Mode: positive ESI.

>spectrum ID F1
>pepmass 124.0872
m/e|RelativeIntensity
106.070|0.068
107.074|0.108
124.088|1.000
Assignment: Tentative composition C6H10N3+. A better scan would help confirm this. Observed at 414 s.

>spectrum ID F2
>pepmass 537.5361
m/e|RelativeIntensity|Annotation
209.135|0.029|
281.299|0.168|
282.280|1.000|C18H36NO+
283.283|0.162|
284.291|0.025|
299.271|0.020|
299.304|0.630|C18H39N2O+
300.310|0.069|
503.919|0.021|
537.539|0.416|precursor
Assignment: [M+H]+ of C34H68N2O2; a weak lead is N-[2-(hexadecanoylamino)ethyl]hexadecanamide, CCCCCCCCCCCCCCCC(=O)NCCNC(=O)CCCCCCCCCCCCCCC or something close to it. Class: Fatty Acyls. A better scan would help confirm this. (p = 0.63). Observed at 449 s.
Structure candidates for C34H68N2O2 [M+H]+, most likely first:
- N-[2-(hexadecanoylamino)ethyl]hexadecanamide, CCCCCCCCCCCCCCCC(=O)NCCNC(=O)CCCCCCCCCCCCCCC (63%)
- something else (37%)

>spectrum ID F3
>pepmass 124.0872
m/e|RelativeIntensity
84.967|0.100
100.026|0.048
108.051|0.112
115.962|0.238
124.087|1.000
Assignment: Tentative composition C6H10N3+. Observed at 406 s.

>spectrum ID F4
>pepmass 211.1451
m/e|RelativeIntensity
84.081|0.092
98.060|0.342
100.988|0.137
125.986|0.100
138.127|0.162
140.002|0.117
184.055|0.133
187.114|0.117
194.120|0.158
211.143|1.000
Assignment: C11H19N2O2+; most likely C11H18N2O2 as [M+H]+. No structure assigned. Observed at 341 s.

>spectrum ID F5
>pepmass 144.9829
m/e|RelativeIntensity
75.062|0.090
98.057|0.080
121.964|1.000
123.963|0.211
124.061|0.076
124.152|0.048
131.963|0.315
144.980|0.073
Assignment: The ion is C5H2N2NaS+. A better scan would help confirm this. Much of the strong signal is not assigned to this ion. Observed at 519 s.

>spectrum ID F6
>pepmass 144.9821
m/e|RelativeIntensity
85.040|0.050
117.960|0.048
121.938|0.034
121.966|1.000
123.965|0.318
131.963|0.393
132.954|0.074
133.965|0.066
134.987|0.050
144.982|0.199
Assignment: Reads as inorganic or metal-containing ion. (p = 0.80). Observed at 551 s.

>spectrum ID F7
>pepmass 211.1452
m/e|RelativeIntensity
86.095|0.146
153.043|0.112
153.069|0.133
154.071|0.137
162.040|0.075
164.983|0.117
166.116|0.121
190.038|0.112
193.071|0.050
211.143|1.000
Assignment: The ion is C11H19N2O2+. A better scan would help confirm this. Observed at 311 s.

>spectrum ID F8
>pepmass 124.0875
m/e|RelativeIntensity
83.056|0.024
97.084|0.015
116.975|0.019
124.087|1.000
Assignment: Tentative composition C6H10N3+. A better scan would help confirm this. Observed at 482 s.

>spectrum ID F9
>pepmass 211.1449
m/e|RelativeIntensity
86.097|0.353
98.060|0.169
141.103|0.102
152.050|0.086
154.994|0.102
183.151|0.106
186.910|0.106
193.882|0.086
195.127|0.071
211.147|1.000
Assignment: Neutral losses: CO to 183.151. Fragments with one fitting formula: 141.103 C7H13N2O+, 86.097 C5H12N+. Possible markers: 86.097 (leucine or isoleucine immonium). Tentative formulas, best first: C11H19N2O2+, score 0.23. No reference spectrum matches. Observed at 340 s.

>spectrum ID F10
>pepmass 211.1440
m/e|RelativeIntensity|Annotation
86.098|0.304|C5H12N+
101.003|0.120|
114.075|0.115|
122.084|0.147|C7H10N2+•
166.064|0.120|
185.157|0.083|
211.144|1.000|precursor
Assignment: C11H19N2O2+; most likely C11H18N2O2 as [M+H]+. No structure assigned. (p = 0.83). Observed at 347 s.

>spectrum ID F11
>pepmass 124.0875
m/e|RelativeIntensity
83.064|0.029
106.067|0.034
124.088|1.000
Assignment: Tentative composition C6H10N3+. A better scan would help confirm this. Observed at 484 s.

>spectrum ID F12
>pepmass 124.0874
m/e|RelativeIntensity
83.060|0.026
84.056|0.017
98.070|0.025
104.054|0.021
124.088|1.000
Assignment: The ion is C6H10N3+. Observed at 480 s.

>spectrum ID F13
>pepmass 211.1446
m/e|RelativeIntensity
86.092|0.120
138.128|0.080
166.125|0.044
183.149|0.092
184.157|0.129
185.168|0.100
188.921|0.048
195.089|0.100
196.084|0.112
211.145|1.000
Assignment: Tentative composition C11H19N2O2+. Observed at 346 s.

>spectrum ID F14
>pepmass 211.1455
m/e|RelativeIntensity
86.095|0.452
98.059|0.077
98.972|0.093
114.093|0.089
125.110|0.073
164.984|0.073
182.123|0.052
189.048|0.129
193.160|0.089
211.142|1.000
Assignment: Tentative formulas, best first: C11H19N2O2+, score 0.10. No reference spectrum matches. Observed at 336 s.

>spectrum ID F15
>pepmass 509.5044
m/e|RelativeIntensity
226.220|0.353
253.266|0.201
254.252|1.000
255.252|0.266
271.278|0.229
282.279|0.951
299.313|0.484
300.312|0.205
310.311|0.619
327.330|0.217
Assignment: The ion is C32H65N2O2+. A better scan would help confirm this. Much of the strong signal is not assigned to this ion. Observed at 561 s.

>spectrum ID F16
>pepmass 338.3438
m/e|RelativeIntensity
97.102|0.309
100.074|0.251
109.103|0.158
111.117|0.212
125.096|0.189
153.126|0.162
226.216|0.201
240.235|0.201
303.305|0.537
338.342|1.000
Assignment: The ion is C22H44NO+. A better scan would help confirm this. Observed at 464 s.

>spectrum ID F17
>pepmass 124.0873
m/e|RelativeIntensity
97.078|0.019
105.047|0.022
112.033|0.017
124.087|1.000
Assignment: The ion is C6H10N3+. A better scan would help confirm this. Observed at 494 s.

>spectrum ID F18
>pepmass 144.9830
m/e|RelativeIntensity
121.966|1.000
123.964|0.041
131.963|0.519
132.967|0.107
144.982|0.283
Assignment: Tentative composition C5H2N2NaS+. A better scan would help confirm this. Much of the strong signal is not assigned to this ion. Observed at 552 s.

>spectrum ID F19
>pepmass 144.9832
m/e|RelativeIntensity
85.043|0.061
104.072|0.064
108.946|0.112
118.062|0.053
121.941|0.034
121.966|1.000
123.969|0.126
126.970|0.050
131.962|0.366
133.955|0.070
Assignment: Reads as inorganic or metal-containing ion. (p = 0.80). Observed at 553 s.

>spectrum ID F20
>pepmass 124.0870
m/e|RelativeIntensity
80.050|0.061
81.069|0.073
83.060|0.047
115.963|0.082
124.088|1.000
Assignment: The ion is C6H10N3+. Observed at 475 s.

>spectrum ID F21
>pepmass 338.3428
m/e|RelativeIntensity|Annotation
83.085|0.137|C6H11+
95.084|0.096|
97.065|0.096|C6H9O+
97.102|0.195|C7H13+
100.074|0.105|
111.117|0.135|C8H15+
142.123|0.138|C8H16NO+
303.310|0.168|
321.317|0.300|C22H41O+ (NH3 lost)
338.345|1.000|precursor
Assignment: Probably FA 22:1 amide, C22H43NO, as [M+H]+. (p = 0.77). Observed at 465 s.

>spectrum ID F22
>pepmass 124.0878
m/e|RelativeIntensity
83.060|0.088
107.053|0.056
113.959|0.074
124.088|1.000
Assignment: Tentative composition C6H10N3+. A better scan would help confirm this. Observed at 400 s.

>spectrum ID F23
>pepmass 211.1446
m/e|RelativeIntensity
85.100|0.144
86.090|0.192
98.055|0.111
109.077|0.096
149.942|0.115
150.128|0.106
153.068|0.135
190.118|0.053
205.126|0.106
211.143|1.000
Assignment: The ion is C11H19N2O2+. A better scan would help confirm this. Observed at 323 s.

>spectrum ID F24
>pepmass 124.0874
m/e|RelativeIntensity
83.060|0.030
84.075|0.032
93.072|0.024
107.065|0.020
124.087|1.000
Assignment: Tentative composition C6H10N3+. Observed at 493 s.

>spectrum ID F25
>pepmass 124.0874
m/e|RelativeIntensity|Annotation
89.900|0.045|
107.060|0.080|C6H7N2+ (NH3 lost)
124.088|1.000|precursor
Assignment: C6H10N3+; most likely C6H9N3 as [M+H]+. No structure assigned. A better scan would help confirm this. (p = 0.70). Observed at 437 s.
Structure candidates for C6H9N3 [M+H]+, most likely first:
- benzene-1,3,5-triamine, Nc1cc(N)cc(N)c1 (18%)
- benzene-1,2,4-triamine, Nc1ccc(N)c(N)c1 (14%)
- something else (68%)

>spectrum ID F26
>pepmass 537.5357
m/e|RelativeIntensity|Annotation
178.079|0.026|
254.242|0.031|
281.297|0.455|C18H37N2+
282.280|1.000|C18H36NO+
283.283|0.200|
283.313|0.042|C18H39N2+
299.304|0.627|
300.313|0.132|
493.761|0.026|
537.537|0.411|precursor
Assignment: [M+H]+ of C34H68N2O2; a weak lead is N-[2-(hexadecanoylamino)ethyl]hexadecanamide, CCCCCCCCCCCCCCCC(=O)NCCNC(=O)CCCCCCCCCCCCCCC or something close to it. Class: Fatty Acyls. A better scan would help confirm this. (p = 0.63). Observed at 447 s.
Structure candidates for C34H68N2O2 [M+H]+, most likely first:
- N-[2-(hexadecanoylamino)ethyl]hexadecanamide, CCCCCCCCCCCCCCCC(=O)NCCNC(=O)CCCCCCCCCCCCCCC (63%)
- something else (37%)

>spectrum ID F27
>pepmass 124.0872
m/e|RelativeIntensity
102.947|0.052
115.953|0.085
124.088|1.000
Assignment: The ion is C6H10N3+. A better scan would help confirm this. Observed at 422 s.

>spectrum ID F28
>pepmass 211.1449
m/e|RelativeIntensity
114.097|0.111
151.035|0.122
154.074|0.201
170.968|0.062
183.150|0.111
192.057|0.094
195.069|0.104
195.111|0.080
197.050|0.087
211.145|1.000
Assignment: [M+H]+ of C11H18N2O2; a weak lead is Cyclo(proline-leucine), CC(C)CC1NC(=O)C2CCCN2C1=O or something close to it. Observed at 315 s.

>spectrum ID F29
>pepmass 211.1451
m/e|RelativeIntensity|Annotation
84.960|0.062|
86.096|0.308|C5H12N+
98.062|0.087|
111.119|0.087|
119.002|0.059|
140.046|0.118|
151.068|0.062|
154.100|0.093|
183.150|0.215|C10H19N2O+ (CO lost)
211.145|1.000|precursor
Assignment: C11H19N2O2+; most likely C11H18N2O2 as [M+H]+. No structure assigned. Class: Carboxylic acids and derivatives. (p = 0.81). Observed at 328 s.
Structure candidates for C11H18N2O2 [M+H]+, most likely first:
- Cyclo(proline-leucine), CC(C)CC1NC(=O)C2CCCN2C1=O (31%)
- CCCCC1NC(=O)C2CCCN2C1=O (4%)
- something else (65%)

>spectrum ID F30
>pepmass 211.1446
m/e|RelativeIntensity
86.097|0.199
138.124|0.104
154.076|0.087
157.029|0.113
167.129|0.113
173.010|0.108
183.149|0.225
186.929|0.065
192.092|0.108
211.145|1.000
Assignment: C11H19N2O2+; most likely C11H18N2O2 as [M+H]+. No structure assigned. Observed at 329 s.

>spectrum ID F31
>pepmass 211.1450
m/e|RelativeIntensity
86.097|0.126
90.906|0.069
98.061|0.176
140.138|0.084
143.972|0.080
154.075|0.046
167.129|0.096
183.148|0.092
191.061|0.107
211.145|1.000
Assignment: C11H19N2O2+; most likely C11H18N2O2 as [M+H]+. No structure assigned. Observed at 319 s.

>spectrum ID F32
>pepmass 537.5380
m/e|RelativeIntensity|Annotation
176.995|0.034|
239.090|0.038|
247.102|0.034|
281.298|0.488|C18H37N2+
282.161|0.056|
282.280|1.000|C18H36NO+
283.282|0.196|
284.301|0.037|
299.307|0.755|C18H39N2O+
300.305|0.166|
Assignment: [M+H]+ of C34H68N2O2; a weak lead is N-[2-(hexadecanoylamino)ethyl]hexadecanamide, CCCCCCCCCCCCCCCC(=O)NCCNC(=O)CCCCCCCCCCCCCCC or something close to it. Class: Fatty Acyls. A better scan would help confirm this. (p = 0.63). Observed at 447 s.
Structure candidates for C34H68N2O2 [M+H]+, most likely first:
- N-[2-(hexadecanoylamino)ethyl]hexadecanamide, CCCCCCCCCCCCCCCC(=O)NCCNC(=O)CCCCCCCCCCCCCCC (63%)
- something else (37%)

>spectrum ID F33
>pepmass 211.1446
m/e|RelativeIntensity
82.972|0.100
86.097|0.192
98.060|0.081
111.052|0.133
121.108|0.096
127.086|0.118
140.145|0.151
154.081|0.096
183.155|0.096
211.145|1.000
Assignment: C11H19N2O2+; most likely C11H18N2O2 as [M+H]+. No structure assigned. Observed at 325 s.

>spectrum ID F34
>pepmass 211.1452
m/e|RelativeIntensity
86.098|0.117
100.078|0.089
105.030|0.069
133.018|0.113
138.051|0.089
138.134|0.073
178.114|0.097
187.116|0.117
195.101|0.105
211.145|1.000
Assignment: Tentative composition C11H19N2O2+. A better scan would help confirm this. Observed at 333 s.

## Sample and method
Study organism: Homo sapiens
Instrument: maXis
Method: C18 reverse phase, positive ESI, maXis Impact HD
Setting: aerobic
Extract: SPE, 100% methanol elution
Strain: Lactobacillus crispatus MV-3A-US
Material: culture supernatant
Medium: brain heart infusion broth
Data set: HMP cultures full set
Repository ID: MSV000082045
